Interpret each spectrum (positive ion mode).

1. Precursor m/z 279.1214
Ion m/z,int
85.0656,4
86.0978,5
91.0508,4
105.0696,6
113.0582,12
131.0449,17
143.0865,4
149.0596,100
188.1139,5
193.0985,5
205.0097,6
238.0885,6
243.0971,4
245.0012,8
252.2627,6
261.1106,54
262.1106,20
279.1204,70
Losses from the precursor: H2O to 261.1106. Low-mass fragments fit 105.0696 C8H9+. No formula scored well. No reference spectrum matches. Elutes at 3.8 min.

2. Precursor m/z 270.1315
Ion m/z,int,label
121.0652,100,C8H9O+
122.0708,10,
123.0239,8,
132.0640,12,
137.0475,51,C7H7NO2+•
150.0904,6,
153.0419,9,
156.0852,8,
164.0674,7,
193.0942,8,
211.0443,7,
226.9679,7,
234.1142,7,C13H16NO3+ (loss of 2 H2O)
236.9839,7,
252.1263,74,
261.0243,9,
266.9142,8,
270.1340,37,precursor
C13H20NO5+; most likely C13H19NO5 as [M+H]+. No structure assigned. Likely class: Phenols. Estimated probability 0.89. Elutes at 0.7 min.

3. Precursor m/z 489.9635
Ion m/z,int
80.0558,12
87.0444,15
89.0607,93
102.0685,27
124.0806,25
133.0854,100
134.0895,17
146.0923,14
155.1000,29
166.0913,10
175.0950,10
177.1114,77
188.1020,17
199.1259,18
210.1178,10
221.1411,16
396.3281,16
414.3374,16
Low-mass fragments fit 146.0923 C5H12N3O2+, 89.0607 C4H9O2+, 87.0444 C4H7O2+. Possible markers: 89.0607 (polyethylene glycol unit). No formula scored well. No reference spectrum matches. Elutes at 3.9 min.

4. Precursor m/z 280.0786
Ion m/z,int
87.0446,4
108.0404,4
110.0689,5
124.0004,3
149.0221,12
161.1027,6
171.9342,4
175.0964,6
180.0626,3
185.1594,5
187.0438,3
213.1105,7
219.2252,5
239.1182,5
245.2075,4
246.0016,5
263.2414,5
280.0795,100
The ion is C11H15NNaO6+. This ion alone may not settle the call. Elutes at 2.2 min.

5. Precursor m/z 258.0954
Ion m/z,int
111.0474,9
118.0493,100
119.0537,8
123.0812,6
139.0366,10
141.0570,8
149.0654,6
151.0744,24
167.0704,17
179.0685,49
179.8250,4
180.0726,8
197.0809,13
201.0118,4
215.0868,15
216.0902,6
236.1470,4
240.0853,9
Low-mass fragments fit 118.0493 C4H8NO3+. No formula scored well. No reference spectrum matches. Elutes at 2.3 min.

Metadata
Organism: Homo sapiens
MS platform: maXis impact HD
Material: stool (fecal swab)
Method: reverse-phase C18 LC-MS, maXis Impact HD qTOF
Extract: 90% ethanol-water
Data set: American Gut Phase 1 - Metabolomics
Repository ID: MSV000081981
